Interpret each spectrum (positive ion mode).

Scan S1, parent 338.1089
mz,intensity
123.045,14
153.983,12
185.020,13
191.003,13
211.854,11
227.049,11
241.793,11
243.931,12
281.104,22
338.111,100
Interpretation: Small ions: 123.045 C7H7O2+. Observed at 419 s.

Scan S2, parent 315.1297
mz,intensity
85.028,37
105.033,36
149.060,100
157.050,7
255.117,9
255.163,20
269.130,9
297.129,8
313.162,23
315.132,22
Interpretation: Small ions: 85.028 C4H5O2+. Observed at 202 s.

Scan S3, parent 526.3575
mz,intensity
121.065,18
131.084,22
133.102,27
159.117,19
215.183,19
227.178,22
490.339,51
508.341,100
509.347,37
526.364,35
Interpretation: Tentative composition C29H52NO5S+. Observed at 225 s.

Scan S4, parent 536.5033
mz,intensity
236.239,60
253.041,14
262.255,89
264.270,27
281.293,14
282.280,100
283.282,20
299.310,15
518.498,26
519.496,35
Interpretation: Composition C34H66NO3+; not identified further. A better scan would help confirm this. Observed at 559 s.

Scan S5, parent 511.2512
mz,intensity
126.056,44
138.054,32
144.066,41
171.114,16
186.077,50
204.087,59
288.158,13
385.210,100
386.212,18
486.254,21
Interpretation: Small ions: 171.114 C8H15N2O2+, 144.066 C6H10NO3+, 126.056 C6H8NO2+. Observed at 159 s.

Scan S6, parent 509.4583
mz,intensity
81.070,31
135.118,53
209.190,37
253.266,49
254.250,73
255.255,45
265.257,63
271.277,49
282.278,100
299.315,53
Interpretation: Tentative composition C32H61O4+. Some main peaks are unassigned, so the spectrum may be mixed. Observed at 578 s.

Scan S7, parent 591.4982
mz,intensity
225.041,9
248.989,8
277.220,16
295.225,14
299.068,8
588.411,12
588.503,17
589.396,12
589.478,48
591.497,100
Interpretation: Tentative composition C35H68NaO5+. Another ion of the same compound would help confirm this. Observed at 585 s.

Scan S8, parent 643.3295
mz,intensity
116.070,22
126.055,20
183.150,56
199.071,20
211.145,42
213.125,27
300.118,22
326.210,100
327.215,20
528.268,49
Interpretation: Small ions: 126.055 C6H8NO2+. Observed at 165 s.

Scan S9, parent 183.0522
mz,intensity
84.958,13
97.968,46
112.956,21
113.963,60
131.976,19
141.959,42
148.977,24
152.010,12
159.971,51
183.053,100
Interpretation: Tentative composition C6H7N4O3+. The call may need more than this one scan. Some main peaks are unassigned, so the spectrum may be mixed. Observed at 73 s.

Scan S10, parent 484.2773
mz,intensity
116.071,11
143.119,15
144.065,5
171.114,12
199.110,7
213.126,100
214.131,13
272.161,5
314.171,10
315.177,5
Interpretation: Likely formula C22H37N5O7 ([M+H]+, ion C22H38N5O7+). Observed at 158 s.

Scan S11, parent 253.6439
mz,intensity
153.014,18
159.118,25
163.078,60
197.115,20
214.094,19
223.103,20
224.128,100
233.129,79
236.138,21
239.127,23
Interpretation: No confident match or formula. Observed at 257 s.

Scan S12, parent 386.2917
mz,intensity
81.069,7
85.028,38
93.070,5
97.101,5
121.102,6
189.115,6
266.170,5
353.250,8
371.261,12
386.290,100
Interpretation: Tentative composition C21H40NO5+. Class: Fatty Acyls. (p = 0.83). Observed at 209 s.
Assigned peaks: m/z 85.028 C4H5O2+; m/z 93.070 C7H9+; m/z 97.101 C7H13+; m/z 121.102 C9H13+; m/z 189.115 C12H15NO+•; m/z 386.290 precursor

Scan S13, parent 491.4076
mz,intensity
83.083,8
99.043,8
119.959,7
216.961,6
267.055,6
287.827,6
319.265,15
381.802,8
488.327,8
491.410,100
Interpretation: Composition C29H56NaO4+; not identified further. Another ion of the same compound would help confirm this. Observed at 596 s.

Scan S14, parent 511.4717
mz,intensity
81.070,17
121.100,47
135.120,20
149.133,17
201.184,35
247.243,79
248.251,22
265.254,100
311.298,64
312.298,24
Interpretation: Tentative composition C32H63O4+. A better scan would help confirm this. (p = 0.79). Observed at 590 s.
Assigned peaks: m/z 81.070 C6H9+; m/z 149.133 C11H17+; m/z 247.243 C18H31+; m/z 265.254 C18H33O+

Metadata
Species: Homo sapiens
Instrument: maXis
Study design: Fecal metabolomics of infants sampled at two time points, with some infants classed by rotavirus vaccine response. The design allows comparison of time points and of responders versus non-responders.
Run details: extract: ethanol extraction; material: stool; clinical group: rotavirus vaccine responder; recent antibiotic use: <1 month
Dataset: CMI - UVA Fecal Metabolomics 10.11.2018
